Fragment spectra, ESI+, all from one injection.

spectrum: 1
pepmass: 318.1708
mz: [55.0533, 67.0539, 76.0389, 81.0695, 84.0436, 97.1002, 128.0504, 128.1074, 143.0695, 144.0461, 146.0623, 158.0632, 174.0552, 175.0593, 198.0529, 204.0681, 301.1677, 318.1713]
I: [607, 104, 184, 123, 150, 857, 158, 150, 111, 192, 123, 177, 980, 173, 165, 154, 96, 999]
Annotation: Low-mass fragments fit 128.1074 C7H14NO+, 81.0695 C6H9+, 76.0389 C2H6NO2+, 67.0539 C5H7+. Formula: undetermined. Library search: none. RT 12.9 min.

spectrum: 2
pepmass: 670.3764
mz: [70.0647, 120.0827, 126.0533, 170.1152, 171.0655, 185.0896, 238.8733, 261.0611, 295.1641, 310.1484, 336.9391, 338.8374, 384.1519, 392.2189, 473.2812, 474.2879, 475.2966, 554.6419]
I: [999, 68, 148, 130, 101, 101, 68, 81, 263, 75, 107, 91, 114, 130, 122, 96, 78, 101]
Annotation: Low-mass fragments fit 171.0655 C8H11O4+, 70.0647 C4H8N+. Possible markers: 70.0647 (proline immonium). Formula: undetermined. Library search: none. RT 13.8 min.

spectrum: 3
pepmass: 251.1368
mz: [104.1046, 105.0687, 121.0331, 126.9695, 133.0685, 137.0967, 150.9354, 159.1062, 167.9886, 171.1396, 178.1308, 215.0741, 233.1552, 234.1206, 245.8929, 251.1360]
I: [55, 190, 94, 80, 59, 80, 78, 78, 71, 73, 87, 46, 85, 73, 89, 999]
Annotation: Composition C11H20N2NaO3+; not identified further. This ion alone may not settle the call. RT 13.3 min.

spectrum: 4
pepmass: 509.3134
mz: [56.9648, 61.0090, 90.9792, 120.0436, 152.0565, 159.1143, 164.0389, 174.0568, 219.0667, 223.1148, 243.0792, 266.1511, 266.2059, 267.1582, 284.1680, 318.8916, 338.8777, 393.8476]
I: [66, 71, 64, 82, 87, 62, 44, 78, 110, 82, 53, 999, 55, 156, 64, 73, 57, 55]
annotation: [null, null, "C3NaO2+", "C7H6NO+", null, null, null, null, null, null, "C16H12NaO+", "C16H21NNaO+", null, null, null, null, null, null]
Annotation: Ion formula probably C32H42N2NaO2+. This scan alone may not settle the call. Estimated probability 0.90. RT 13.1 min.

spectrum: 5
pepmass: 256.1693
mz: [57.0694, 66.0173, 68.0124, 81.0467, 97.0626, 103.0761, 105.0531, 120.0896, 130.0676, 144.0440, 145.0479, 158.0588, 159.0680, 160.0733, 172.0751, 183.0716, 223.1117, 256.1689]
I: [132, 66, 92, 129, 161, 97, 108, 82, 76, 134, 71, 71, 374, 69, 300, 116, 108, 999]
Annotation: Composition C17H22NO+; not identified further. RT 12.9 min.

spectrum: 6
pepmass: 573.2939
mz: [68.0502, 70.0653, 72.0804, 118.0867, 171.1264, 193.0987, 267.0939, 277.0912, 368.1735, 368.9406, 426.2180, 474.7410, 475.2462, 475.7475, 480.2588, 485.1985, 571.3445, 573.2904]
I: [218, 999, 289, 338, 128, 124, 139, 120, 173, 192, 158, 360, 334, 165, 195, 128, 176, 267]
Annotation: Low-mass fragments fit 118.0867 C5H12NO2+, 72.0804 C4H10N+, 70.0653 C4H8N+. Possible markers: 70.0653 (proline immonium). Formula: undetermined. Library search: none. RT 13.0 min.

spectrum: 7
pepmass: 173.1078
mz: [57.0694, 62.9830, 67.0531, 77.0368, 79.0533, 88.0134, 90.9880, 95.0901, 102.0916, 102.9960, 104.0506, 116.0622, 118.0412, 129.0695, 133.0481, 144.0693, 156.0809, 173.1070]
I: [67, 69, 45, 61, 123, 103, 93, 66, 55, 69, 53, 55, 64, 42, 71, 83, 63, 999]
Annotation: Composition C11H13N2+; not identified further. This scan alone may not settle the call. RT 13.2 min.

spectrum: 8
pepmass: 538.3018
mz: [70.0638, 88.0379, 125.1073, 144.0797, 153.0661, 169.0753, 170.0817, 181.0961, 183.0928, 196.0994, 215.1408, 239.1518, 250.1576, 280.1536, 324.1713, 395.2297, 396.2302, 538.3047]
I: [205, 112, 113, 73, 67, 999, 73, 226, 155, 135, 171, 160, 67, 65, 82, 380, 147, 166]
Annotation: Low-mass fragments fit 170.0817 C8H12NO3+, 153.0661 C7H9N2O2+, 125.1073 C7H13N2+. Formula: undetermined. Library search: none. RT 12.7 min.

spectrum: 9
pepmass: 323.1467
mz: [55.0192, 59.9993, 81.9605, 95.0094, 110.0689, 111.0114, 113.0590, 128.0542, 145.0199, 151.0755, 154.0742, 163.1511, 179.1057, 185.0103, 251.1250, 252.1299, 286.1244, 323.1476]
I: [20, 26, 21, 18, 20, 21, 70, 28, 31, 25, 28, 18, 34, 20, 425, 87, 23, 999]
annotation: [null, null, null, "C3H4NaO2+", null, null, "C6H9O2+", null, null, "C9H11O2+", null, null, null, null, "C12H20NaO4+", null, null, "precursor"]
Annotation: Ion formula probably C15H24NaO6+. Estimated probability 0.57. RT 13.7 min.
Candidates for C15H24O6 [M+Na]+, with the chance of each: 3-[3-(3-prop-2-enoyloxypropoxy)propoxy]propyl prop-2-enoate, C=CC(=O)OCCCOCCCOCCCOC(=O)C=C 0.21; 2-[2-(2-prop-2-enoyloxypropoxy)propoxy]propyl prop-2-enoate, C=CC(=O)OCC(C)OCC(C)OCC(C)OC(=O)C=C 0.08; C=CC(=O)OC(C)COCC(C)OCC(C)OC(=O)C=C 0.04; C=CC(=O)OCCOCC(C)(C)COCCOC(=O)C=C 0.04; something else 0.63

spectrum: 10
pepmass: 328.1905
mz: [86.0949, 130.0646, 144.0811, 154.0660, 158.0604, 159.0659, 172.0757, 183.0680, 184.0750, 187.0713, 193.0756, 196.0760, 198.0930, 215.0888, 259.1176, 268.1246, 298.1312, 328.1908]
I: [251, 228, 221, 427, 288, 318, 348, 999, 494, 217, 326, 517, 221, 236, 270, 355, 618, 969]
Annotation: Low-mass fragments fit 144.0811 C10H10N+, 130.0646 C9H8N+. Possible markers: 130.0646 (indole methylene). Formula: undetermined. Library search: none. RT 13.0 min.

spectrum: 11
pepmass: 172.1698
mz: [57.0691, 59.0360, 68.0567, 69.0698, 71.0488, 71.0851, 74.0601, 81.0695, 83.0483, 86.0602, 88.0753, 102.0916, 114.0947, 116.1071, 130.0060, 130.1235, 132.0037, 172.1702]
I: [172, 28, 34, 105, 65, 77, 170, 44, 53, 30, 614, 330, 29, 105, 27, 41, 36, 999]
annotation: ["C4H9+ (*CCCC)", null, null, "C5H9+", "C4H7O+", "C5H11+ (*CCCCC)", "C3H8NO+", "C6H9+", "C5H7O+", "C4H8NO+ (*CCCC(N)=O)", "C4H10NO+ (*CCCC(N)=O)", "C5H12NO+ (*CCCCC(N)=O)", null, "C6H14NO+ (*CCCCCC(N)=O)", null, "C7H16NO+", null, "precursor"]
Annotation: Likely Decanamide, CCCCCCCCCC(N)=O (C10H21NO, [M+H]+). Class: Fatty Acyls. Estimated probability 0.71. RT 13.5 min.
Candidates for C10H21NO [M+H]+, with the chance of each: Decanamide, CCCCCCCCCC(N)=O 0.71; something else 0.29

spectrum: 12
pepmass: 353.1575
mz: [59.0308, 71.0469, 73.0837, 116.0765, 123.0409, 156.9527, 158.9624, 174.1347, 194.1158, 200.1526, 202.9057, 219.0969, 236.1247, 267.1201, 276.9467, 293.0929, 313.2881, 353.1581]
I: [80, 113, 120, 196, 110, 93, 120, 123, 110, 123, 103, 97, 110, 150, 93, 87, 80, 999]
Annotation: Ion formula probably C16H26NaO7+. This ion alone may not settle the call. RT 12.8 min.

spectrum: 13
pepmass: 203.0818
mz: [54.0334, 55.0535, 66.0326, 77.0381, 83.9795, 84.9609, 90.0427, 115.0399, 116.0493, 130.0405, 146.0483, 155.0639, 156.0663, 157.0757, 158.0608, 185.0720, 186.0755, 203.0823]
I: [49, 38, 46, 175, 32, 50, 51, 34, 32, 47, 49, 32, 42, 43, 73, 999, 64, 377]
annotation: ["C3H4N+", null, null, "C6H5+", null, null, null, null, null, null, null, null, null, "C10H9N2+", "C10H8NO+", "C11H9N2O+", null, "precursor"]
Annotation: [M+H]+ of C11H10N2O2; best candidate, uncertain: Vasicinone, O=c1c2ccccc2nc2n1CCC2O. Class: Diazanaphthalenes. Estimated probability 0.62. RT 13.3 min.
Candidates for C11H10N2O2 [M+H]+, with the chance of each: Vasicinone, O=c1c2ccccc2nc2n1CCC2O 0.62; something else 0.38

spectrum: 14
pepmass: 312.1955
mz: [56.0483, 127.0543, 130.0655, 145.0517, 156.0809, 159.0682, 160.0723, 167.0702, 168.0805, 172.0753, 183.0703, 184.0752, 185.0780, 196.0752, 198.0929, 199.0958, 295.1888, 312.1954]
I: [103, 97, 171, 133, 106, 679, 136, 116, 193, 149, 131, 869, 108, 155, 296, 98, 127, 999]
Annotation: Low-mass fragments fit 156.0809 C11H10N+, 130.0655 C9H8N+, 127.0543 C10H7+. Possible markers: 130.0655 (indole methylene). Formula: undetermined. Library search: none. RT 13.2 min.

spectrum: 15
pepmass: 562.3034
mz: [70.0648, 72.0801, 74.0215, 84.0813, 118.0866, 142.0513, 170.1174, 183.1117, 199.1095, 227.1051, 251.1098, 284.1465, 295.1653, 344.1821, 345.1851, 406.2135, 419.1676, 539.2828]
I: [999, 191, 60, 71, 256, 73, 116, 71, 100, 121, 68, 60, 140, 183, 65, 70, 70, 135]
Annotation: Low-mass fragments fit 118.0866 C5H12NO2+, 84.0813 C5H10N+, 70.0648 C4H8N+. Possible markers: 70.0648 (proline immonium). Formula: undetermined. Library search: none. RT 13.0 min.

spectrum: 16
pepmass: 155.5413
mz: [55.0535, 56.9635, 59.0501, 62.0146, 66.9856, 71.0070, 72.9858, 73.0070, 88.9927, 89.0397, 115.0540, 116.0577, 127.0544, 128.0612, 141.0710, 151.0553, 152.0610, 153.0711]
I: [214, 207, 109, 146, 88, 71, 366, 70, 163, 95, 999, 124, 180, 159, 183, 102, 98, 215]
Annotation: Formula: undetermined. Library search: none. RT 12.7 min.

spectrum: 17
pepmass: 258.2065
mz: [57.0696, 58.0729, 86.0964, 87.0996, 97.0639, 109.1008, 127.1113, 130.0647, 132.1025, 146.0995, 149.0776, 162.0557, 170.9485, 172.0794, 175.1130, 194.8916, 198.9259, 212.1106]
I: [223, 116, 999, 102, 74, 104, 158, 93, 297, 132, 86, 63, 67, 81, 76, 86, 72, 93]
annotation: ["C4H9+", null, "C5H12N+", null, "C6H9O+", "C8H13+", "C8H15O+", null, "C6H14NO2+", null, null, null, null, null, null, null, null, null]
Annotation: Likely formula C14H27NO3 ([M+H]+, ion C14H28NO3+). Class: Carboxylic acids and derivatives. This scan alone may not settle the call. Estimated probability 0.83. RT 13.7 min.
Candidates for C14H27NO3 [M+H]+, with the chance of each: Leu-C8:0, CCCCCCCC(=O)NC(CC(C)C)C(=O)O 0.09; 3-methyl-2-(octanoylamino)pentanoic acid, CCCCCCCC(=O)NC(C(=O)O)C(C)CC (in silico) 0.03; something else 0.88

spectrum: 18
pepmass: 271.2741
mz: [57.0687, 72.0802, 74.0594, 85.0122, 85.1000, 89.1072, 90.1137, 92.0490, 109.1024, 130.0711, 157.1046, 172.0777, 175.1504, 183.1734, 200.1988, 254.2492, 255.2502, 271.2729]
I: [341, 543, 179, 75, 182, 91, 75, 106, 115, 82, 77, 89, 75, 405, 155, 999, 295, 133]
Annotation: Ion formula probably C16H35N2O+. This scan alone may not settle the call. RT 12.7 min.

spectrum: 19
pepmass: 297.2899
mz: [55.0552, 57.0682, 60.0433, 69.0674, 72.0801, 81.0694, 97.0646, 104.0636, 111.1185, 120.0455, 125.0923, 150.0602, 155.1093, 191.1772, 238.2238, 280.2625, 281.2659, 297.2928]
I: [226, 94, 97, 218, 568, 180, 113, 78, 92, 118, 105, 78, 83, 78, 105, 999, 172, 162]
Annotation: Likely formula C18H36N2O ([M+H]+, ion C18H37N2O+). RT 13.8 min.

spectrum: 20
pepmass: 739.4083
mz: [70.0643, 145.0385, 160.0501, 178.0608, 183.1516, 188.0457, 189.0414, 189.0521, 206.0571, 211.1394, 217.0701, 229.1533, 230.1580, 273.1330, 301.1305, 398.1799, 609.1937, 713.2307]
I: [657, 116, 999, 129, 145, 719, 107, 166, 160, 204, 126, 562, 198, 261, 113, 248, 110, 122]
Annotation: Low-mass fragments fit 160.0501 C8H6N3O+. Formula: undetermined. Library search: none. RT 12.8 min.

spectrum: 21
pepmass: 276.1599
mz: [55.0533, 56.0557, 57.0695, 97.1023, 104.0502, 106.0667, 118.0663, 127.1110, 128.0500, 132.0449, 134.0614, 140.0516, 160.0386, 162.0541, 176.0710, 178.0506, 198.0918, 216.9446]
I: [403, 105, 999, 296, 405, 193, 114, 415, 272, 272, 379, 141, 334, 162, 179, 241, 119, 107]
annotation: ["C4H7+", null, "C4H9+", null, "C7H6N+", null, null, "C8H15O+", "C9H6N+", "C8H6NO+", null, null, "C9H6NO2+", "C9H8NO2+", "C10H10NO2+", "C9H8NO3+", "C13H12NO+", null]
Annotation: Ion formula probably C16H22NO3+. Estimated probability 0.89. RT 13.4 min.

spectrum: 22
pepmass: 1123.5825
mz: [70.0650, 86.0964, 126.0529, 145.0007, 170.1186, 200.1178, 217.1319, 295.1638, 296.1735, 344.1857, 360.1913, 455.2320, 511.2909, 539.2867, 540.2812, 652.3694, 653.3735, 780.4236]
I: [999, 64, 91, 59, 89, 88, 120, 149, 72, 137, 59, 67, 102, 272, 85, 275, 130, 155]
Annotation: Low-mass fragments fit 86.0964 C5H12N+, 70.0650 C4H8N+. Possible markers: 70.0650 (proline immonium). Formula: undetermined. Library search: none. RT 13.0 min.

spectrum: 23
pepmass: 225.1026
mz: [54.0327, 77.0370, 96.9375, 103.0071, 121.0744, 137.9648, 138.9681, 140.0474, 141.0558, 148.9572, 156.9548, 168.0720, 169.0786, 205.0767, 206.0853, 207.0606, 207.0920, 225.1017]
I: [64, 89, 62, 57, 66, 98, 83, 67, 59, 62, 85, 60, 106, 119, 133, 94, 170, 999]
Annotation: Composition C14H13N2O+; not identified further. This scan alone may not settle the call. RT 13.6 min.

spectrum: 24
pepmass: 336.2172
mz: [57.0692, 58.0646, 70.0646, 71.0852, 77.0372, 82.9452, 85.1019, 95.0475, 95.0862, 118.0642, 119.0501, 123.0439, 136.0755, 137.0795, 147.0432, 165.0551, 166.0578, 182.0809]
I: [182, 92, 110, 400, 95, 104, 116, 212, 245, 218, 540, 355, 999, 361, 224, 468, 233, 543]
annotation: ["C4H9+ (*CCCC)", "C3H8N+", "C4H8N+", "C5H11+ (*CCCCC)", null, null, "C6H13+ (*CCCCCC)", null, "C7H11+", "C8H8N+", "C8H7O+", "C7H7O2+", "C8H10NO+ tyrosine immonium", null, "C9H7O2+", "C9H9O3+ (*C(Cc1ccc(O)cc1)C(=O)O)", null, "C9H12NO3+ (*NC(Cc1ccc(O)cc1)C(=O)O)"]
Annotation: Likely C10:0 N-Acyl Tyrosine, CCCCCCCCCC(=O)NC(Cc1ccc(O)cc1)C(=O)O (C19H29NO4, [M+H]+). Class: Carboxylic acids and derivatives. Estimated probability 0.80. RT 13.7 min.
Candidates for C19H29NO4 [M+H]+, with the chance of each: C10:0 N-Acyl Tyrosine, CCCCCCCCCC(=O)NC(Cc1ccc(O)cc1)C(=O)O 0.80; something else 0.20

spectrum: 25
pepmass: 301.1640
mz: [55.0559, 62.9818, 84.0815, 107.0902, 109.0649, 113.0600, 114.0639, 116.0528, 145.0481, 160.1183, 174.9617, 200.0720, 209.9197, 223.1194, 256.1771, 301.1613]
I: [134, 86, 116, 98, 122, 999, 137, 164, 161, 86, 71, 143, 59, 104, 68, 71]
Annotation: Low-mass fragments fit 113.0600 C6H9O2+, 109.0649 C7H9O+, 84.0815 C5H10N+. Formula: undetermined. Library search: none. RT 13.7 min.

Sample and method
Source: Pseudomonas aeruginosa
MS platform: timsTOF Pro
Method: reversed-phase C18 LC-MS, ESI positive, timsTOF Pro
Strain: isolate ESP046
Extract: methanol
Medium: LB medium
Material: bacterial cell pellet
Time: grown to OD600 about 2
Project: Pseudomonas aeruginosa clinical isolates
